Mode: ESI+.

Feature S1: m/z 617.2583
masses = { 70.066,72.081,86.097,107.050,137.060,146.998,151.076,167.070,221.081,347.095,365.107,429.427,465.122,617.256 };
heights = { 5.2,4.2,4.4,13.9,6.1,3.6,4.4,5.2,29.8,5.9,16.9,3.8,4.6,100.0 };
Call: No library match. No formula scored well. By mass alone: 151.076 C9H11O2+, 107.050 C7H7O+, 86.097 C5H12N+, 72.081 C4H10N+, 70.066 C4H8N+. Possible markers: 70.066 (proline immonium). Elutes at 621 s.

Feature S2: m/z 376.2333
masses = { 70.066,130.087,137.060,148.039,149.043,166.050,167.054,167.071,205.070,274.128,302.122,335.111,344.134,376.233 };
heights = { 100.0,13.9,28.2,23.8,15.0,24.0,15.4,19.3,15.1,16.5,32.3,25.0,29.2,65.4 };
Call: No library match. No formula scored well. By mass alone: 130.087 C6H12NO2+, 70.066 C4H8N+. Possible markers: 70.066 (proline immonium). Elutes at 621 s.

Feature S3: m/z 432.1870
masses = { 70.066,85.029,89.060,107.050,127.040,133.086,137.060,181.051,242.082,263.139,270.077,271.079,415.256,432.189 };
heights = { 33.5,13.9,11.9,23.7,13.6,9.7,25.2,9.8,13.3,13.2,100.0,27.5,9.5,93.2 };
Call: Tentative composition C19H30NO10+. This spectrum alone may not be enough to confirm it. Elutes at 626 s.

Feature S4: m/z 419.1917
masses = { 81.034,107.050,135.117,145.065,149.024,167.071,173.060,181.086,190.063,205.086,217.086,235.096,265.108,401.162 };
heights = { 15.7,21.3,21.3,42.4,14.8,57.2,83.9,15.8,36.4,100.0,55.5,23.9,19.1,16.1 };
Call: Likely metal adduct ion. (p = 0.56). Elutes at 628 s.

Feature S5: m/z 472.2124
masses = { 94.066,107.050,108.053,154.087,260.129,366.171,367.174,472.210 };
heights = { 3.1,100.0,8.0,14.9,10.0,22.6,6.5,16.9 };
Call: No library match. Ranked ion formulas (unconfirmed): C21H34N3O7S+ (89% of fragment height). By mass alone: 154.087 C8H12NO2+, 107.050 C7H7O+. Elutes at 629 s.

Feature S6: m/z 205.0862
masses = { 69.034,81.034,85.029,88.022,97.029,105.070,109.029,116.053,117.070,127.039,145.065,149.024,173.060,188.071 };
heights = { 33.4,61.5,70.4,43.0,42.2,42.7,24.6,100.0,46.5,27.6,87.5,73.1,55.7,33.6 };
assignment = ["C4H5O+","C5H5O+","C4H5O2+","","C5H5O2+","C8H9+","C6H5O2+ (loss of C6H8O)","","C9H9+ (loss of C3H4O3)","C6H7O3+ (loss of C6H6)","C10H9O+ (loss of C2H4O2)","C8H5O3+ (loss of C4H8)","C11H9O2+ (loss of CH4O)",""]
Call: Ion formula C12H13O3+; adduct and structure open. (p = 0.95). Elutes at 632 s.

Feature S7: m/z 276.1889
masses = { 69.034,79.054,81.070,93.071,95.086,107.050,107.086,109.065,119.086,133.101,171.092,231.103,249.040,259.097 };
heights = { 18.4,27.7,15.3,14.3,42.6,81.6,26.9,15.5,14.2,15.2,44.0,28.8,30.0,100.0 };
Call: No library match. No formula scored well. By mass alone: 69.034 C4H5O+. Elutes at 636 s.

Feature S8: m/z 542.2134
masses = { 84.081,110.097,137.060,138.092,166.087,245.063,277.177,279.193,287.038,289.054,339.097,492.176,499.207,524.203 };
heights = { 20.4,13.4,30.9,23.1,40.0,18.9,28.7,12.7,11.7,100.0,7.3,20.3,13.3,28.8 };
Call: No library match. No formula scored well. By mass alone: 138.092 C8H12NO+, 110.097 C7H12N+, 84.081 C5H10N+. Possible markers: 84.081 (lysine or pipecolate immonium). Elutes at 637 s.

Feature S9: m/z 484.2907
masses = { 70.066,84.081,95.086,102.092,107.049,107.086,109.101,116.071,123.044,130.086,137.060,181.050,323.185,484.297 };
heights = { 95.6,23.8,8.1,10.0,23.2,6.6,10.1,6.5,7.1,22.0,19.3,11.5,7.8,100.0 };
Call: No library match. Ranked ion formulas (unconfirmed): C25H42NO8+ (72% of fragment height). By mass alone: 137.060 C8H9O2+, 123.044 C7H7O2+, 116.071 C5H10NO2+, 109.101 C8H13+, 107.086 C8H11+, 107.049 C7H7O+, 102.092 C5H12NO+, 95.086 C7H11+, 84.081 C5H10N+, 70.066 C4H8N+. Possible markers: 84.081 (lysine or pipecolate immonium), 70.066 (proline immonium). Elutes at 637 s.

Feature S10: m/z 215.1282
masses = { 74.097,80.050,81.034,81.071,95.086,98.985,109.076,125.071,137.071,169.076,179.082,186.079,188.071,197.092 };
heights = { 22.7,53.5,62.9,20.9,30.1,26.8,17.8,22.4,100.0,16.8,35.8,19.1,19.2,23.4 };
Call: Ion formula C11H19O4+; adduct and structure open. Another ion of the same compound would help confirm this. Elutes at 638 s.

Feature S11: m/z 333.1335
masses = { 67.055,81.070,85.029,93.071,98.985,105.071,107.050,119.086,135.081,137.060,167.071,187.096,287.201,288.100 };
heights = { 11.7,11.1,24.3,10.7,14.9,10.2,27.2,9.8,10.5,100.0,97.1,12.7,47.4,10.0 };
assignment = ["C5H7+","C6H9+","C4H5O2+","C7H9+","","C8H9+","C7H7O+","C9H11+","C9H11O+","C8H9O2+","C9H11O3+","C9H15O4+","",""]
Call: Tentative composition C18H21O6+. (p = 0.88). Elutes at 641 s.

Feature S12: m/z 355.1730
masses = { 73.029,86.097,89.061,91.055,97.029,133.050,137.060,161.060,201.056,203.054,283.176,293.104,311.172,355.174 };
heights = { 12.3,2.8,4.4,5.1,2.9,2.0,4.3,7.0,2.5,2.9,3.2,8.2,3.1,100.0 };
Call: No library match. No formula scored well. By mass alone: 133.050 C5H9O4+, 97.029 C5H5O2+, 91.055 C7H7+, 89.061 C4H9O2+, 86.097 C5H12N+, 73.029 C3H5O2+. Possible markers: 91.055 (benzyl or tropylium), 89.061 (polyethylene glycol unit), 86.097 (leucine or isoleucine immonium). Elutes at 644 s.

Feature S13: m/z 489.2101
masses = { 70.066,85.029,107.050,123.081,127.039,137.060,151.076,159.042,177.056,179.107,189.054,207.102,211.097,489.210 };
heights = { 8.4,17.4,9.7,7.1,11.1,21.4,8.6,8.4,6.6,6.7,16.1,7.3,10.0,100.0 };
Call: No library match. No formula scored well. By mass alone: 127.039 C6H7O3+, 107.050 C7H7O+, 85.029 C4H5O2+. Elutes at 646 s.

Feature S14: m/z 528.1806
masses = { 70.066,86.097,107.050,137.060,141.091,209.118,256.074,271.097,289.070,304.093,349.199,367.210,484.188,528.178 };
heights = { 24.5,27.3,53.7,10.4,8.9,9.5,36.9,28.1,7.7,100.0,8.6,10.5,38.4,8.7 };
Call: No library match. No formula scored well. By mass alone: 107.050 C7H7O+, 86.097 C5H12N+, 70.066 C4H8N+. Possible markers: 86.097 (leucine or isoleucine immonium), 70.066 (proline immonium). Elutes at 649 s.

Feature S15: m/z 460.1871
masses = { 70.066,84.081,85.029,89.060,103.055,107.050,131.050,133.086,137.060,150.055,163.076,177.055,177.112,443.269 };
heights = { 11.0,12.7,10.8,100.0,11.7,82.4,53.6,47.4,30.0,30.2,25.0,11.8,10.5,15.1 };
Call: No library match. No formula scored well. By mass alone: 131.050 C9H7O+, 107.050 C7H7O+, 103.055 C8H7+, 89.060 C4H9O2+, 85.029 C4H5O2+, 84.081 C5H10N+, 70.066 C4H8N+. Possible markers: 89.060 (polyethylene glycol unit). Elutes at 653 s.

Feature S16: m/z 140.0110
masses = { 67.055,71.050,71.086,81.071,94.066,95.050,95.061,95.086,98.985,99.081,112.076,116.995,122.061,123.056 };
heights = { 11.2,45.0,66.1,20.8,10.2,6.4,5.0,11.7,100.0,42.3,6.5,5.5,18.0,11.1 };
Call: Tentative composition C2H7NO4P+. Some main peaks are unassigned, so the spectrum may be mixed. Elutes at 659 s.

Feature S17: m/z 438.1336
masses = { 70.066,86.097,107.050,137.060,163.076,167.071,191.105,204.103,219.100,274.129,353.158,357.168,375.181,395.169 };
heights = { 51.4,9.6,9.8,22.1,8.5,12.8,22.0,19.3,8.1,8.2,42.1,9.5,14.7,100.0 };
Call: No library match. No formula scored well. By mass alone: 107.050 C7H7O+, 86.097 C5H12N+, 70.066 C4H8N+. Possible markers: 70.066 (proline immonium). Elutes at 665 s.

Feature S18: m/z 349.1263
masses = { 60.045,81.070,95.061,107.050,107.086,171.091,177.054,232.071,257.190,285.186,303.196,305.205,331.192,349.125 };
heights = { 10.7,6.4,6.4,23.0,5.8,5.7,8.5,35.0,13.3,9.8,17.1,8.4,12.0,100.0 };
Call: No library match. No formula scored well. By mass alone: 107.086 C8H11+, 107.050 C7H7O+, 95.061 C5H7N2+, 81.070 C6H9+. Elutes at 667 s.

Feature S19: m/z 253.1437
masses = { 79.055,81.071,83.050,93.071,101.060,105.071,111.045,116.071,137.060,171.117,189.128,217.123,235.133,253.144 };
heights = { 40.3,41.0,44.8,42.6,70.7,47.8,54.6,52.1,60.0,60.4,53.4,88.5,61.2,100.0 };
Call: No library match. No formula scored well. Mass differences fit H2O to 235.133, 2 H2O to 217.123, CH2O2 + H2O to 189.128. By mass alone: 116.071 C5H10NO2+, 111.045 C6H7O2+, 105.071 C8H9+, 101.060 C5H9O2+, 93.071 C7H9+, 83.050 C5H7O+, 81.071 C6H9+, 79.055 C6H7+. Elutes at 678 s.

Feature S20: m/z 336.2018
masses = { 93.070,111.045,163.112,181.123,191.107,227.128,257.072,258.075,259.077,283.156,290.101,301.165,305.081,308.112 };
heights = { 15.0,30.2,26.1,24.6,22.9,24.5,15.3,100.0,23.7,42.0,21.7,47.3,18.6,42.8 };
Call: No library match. No formula scored well. Mass differences fit H2O + NH3 to 301.165. By mass alone: 111.045 C6H7O2+, 93.070 C7H9+. Elutes at 682 s.

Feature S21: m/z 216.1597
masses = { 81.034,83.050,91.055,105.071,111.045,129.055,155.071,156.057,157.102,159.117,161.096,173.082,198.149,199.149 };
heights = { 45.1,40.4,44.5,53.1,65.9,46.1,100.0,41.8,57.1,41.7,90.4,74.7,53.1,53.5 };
assignment = ["C5H5O+","C5H7O+","C7H7+","C8H9+","C6H7O2+","C6H9O3+ (loss of C5H13N)","","","","","","","C11H20NO2+ (loss of H2O)",""]
Call: Tentative composition C11H22NO3+. (p = 0.77). Elutes at 683 s.

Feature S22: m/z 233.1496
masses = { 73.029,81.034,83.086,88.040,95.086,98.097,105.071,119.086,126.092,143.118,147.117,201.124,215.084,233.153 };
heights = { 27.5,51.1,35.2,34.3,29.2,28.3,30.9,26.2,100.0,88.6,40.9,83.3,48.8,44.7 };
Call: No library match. Ranked ion formulas (unconfirmed): C10H21N2O4+ (77% of fragment height). Mass differences fit CH4O to 201.124. By mass alone: 143.118 C7H15N2O+, 126.092 C7H12NO+, 98.097 C6H12N+, 95.086 C7H11+, 88.040 C3H6NO2+, 83.086 C6H11+, 73.029 C3H5O2+. Elutes at 683 s.

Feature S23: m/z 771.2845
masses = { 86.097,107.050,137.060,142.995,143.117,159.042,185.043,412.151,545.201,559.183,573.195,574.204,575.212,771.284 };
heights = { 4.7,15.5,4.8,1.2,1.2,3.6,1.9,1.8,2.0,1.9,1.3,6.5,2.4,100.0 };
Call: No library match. No formula scored well. By mass alone: 107.050 C7H7O+, 86.097 C5H12N+. Possible markers: 86.097 (leucine or isoleucine immonium). Elutes at 685 s.

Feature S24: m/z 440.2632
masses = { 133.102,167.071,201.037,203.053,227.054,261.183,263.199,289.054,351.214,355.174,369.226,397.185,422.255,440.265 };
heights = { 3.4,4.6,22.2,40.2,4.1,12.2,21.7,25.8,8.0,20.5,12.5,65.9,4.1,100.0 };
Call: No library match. No formula scored well. By mass alone: 167.071 C9H11O3+, 133.102 C10H13+. Elutes at 685 s.

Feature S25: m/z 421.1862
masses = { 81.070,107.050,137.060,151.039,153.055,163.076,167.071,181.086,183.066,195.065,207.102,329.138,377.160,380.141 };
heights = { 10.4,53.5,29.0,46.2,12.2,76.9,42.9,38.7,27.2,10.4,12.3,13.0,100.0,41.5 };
assignment = ["C6H9+","C7H7O+","C8H9O2+","C8H7O3+","C8H9O3+","C10H11O2+","C9H11O3+","C10H13O3+","C9H11O4+","C10H11O4+","","","C20H25O7+ (loss of C2H4O)",""]
Call: Likely formula C22H28O8 ([M+H]+, ion C22H29O8+). (p = 0.84). Elutes at 690 s.
Possible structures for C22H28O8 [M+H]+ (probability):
5% COc1ccc2c(c1)OCCOCCOc1ccc(OC)cc1OCCOCCO2
3% COc1cc(C2CC(O)CC(CCc3ccc(O)c(OCO)c3)O2)cc(OC)c1O
3% COC1=CC(C2OCC3C(c4cc(OC)c(O)c(OC)c4)OCC32)CC(OC)=C1O
89% not listed

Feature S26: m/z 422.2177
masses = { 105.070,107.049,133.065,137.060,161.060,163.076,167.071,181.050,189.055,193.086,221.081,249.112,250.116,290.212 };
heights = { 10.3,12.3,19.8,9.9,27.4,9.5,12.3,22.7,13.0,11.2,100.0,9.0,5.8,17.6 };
assignment = ["C8H9+","C7H7O+","C9H9O+","C8H9O2+","C10H9O2+","C10H11O2+","C9H11O3+","C9H9O4+","C11H9O3+","C11H13O3+","C12H13O4+","","",""]
Call: Likely formula C22H28O7 ([M+NH4]+, ion C22H32NO7+). (p = 0.86). Elutes at 695 s.

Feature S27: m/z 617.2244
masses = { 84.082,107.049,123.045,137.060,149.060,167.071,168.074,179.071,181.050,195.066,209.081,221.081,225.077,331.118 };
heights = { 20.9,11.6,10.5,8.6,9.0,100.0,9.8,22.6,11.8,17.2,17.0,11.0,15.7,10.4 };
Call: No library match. No formula scored well. By mass alone: 123.045 C7H7O2+, 107.049 C7H7O+, 84.082 C5H10N+. Possible markers: 84.082 (lysine or pipecolate immonium). Elutes at 702 s.

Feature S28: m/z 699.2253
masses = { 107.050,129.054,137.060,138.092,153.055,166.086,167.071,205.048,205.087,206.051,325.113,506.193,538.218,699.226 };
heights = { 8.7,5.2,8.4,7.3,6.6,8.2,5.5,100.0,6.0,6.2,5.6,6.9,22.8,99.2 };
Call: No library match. No formula scored well. By mass alone: 153.055 C8H9O3+, 138.092 C8H12NO+, 107.050 C7H7O+. Elutes at 705 s.

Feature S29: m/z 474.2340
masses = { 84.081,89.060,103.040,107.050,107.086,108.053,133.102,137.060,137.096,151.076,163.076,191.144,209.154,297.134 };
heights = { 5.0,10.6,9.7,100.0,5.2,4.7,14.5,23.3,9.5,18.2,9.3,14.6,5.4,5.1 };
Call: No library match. No formula scored well. By mass alone: 137.096 C9H13O+, 133.102 C10H13+, 107.086 C8H11+, 107.050 C7H7O+, 103.040 C4H7O3+, 89.060 C4H9O2+, 84.081 C5H10N+. Elutes at 707 s.

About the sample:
Organism or sample type: Cyrtopodium glutiniferum
Mass spectrometer: Q Exactive Plus
Preparation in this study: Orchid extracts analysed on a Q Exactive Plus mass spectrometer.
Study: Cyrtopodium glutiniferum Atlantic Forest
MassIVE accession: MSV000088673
